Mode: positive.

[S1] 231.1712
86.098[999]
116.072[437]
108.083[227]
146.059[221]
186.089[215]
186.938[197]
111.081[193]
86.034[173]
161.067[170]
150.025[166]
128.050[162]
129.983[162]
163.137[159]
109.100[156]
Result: Tentative composition C11H23N2O3+. This scan alone may not settle the call. Some main peaks are unassigned, so the spectrum may be mixed. Elutes at 48 s.

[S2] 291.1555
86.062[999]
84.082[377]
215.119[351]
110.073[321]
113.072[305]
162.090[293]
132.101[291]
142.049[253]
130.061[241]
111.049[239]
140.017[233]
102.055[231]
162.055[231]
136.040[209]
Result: Low-mass fragments fit 142.049 C6H8NO3+, 113.072 C5H9N2O+, 102.055 C4H8NO2+. Elutes at 45 s.

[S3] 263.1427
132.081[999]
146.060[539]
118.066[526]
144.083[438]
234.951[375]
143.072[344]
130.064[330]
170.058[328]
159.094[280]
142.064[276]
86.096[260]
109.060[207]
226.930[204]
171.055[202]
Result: Low-mass fragments fit 86.096 C5H12N+. Often a marker: 86.096 (leucine or isoleucine immonium); isomers are possible. Elutes at 60 s.

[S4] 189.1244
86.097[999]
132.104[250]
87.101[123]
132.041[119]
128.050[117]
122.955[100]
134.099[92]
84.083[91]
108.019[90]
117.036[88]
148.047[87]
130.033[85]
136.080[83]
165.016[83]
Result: Tentative composition C8H17N2O3+. Confidence 0.68. Elutes at 35 s.
Peak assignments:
- 86.097 C5H12N+
Chance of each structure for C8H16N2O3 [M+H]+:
- Gly-Leu, CC(C)CC(NC(=O)CN)C(=O)O (16%)
- something else (84%)

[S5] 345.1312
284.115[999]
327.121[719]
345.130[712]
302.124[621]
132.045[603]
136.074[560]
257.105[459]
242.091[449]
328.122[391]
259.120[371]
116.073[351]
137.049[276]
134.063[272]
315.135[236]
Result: Mass differences fit H2O to 327.121, HNCO to 302.124. Elutes at 53 s.

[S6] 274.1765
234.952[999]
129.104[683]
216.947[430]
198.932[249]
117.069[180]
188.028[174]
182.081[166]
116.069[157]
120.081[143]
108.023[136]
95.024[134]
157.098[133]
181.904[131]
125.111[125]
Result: Low-mass fragments fit 120.081 C8H10N+. Elutes at 50 s.

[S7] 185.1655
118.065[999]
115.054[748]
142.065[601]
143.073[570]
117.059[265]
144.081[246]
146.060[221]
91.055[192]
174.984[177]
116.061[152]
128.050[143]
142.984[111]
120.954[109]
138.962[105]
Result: No annotation. Elutes at 54 s.

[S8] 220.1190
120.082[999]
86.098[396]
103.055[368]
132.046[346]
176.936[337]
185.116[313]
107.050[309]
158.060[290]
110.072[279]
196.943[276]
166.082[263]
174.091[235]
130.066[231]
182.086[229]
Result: Tentative composition C9H18NO5+. This scan alone may not settle the call. Some main peaks are unassigned, so the spectrum may be mixed. Elutes at 36 s.

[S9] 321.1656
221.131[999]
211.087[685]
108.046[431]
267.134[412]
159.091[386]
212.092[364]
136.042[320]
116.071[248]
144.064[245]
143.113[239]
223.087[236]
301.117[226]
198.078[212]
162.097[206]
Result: Mass differences fit 3 H2O to 267.134. Low-mass fragments fit 116.071 C5H10NO2+. Elutes at 46 s.

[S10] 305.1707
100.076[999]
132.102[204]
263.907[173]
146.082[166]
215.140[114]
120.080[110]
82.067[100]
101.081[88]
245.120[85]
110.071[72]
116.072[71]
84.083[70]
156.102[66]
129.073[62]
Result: Tentative composition C13H25N2O6+. Confidence 0.57. Elutes at 61 s.
Peak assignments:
- 215.140 C10H19N2O3+ (C3H6O3 lost)
- 156.102 C8H14NO2+
- 146.082 C6H12NO3+
- 132.102 C6H14NO2+
- 120.080 C8H10N+
- 116.072 C5H10NO2+
- 100.076 C5H10NO+

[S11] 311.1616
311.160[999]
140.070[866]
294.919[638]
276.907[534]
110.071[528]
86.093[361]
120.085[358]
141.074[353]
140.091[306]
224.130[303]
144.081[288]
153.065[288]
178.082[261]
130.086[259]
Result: Low-mass fragments fit 144.081 C10H10N+, 110.071 C5H8N3+. Often a marker: 110.071 (histidine immonium); isomers are possible. Elutes at 60 s.

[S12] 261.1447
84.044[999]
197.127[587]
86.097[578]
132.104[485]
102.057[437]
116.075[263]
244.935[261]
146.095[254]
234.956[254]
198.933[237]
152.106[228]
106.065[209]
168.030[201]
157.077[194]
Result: Tentative composition C11H21N2O5+. Elutes at 42 s.

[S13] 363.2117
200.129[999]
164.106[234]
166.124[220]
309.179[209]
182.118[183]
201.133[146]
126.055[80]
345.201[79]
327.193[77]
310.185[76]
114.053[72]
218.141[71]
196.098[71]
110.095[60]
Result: Tentative composition C16H31N2O7+. Confidence 0.70. Elutes at 56 s.
Peak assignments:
- 345.201 C16H29N2O6+ (H2O lost)
- 327.193 C16H27N2O5+ (2 H2O lost)
- 200.129 C10H18NO3+
- 182.118 C10H16NO2+
- 166.124 C10H16NO+
- 164.106 C10H14NO+
- 126.055 C6H8NO2+
Chance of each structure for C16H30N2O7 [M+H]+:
- CC(C)C(NC(=O)C(NCC1(O)OCCC(O)C1O)C(C)C)C(=O)O (in silico) (17%)
- something else (83%)

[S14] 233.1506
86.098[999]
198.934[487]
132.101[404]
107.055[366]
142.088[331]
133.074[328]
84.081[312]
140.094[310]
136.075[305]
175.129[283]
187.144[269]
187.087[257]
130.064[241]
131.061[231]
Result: Tentative composition C10H21N2O4+. This scan alone may not settle the call. Some main peaks are unassigned, so the spectrum may be mixed. Elutes at 34 s.

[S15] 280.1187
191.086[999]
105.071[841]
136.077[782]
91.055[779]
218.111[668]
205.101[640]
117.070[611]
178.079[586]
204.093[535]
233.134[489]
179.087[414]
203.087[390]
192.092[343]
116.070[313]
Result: Tentative composition C14H18NO5+. This scan alone may not settle the call. Some main peaks are unassigned, so the spectrum may be mixed. Elutes at 37 s.

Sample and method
Organism: Mus musculus
Instrument: maXis
Study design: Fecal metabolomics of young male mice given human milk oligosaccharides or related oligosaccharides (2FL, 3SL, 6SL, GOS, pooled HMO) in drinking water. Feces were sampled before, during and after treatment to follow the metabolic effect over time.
Run details: treatment stage: Treatment; treatment: drinking water only (control); method: C18 reverse phase, positive ESI LC-MS/MS; material: feces; time: day of treatment: d5
Repository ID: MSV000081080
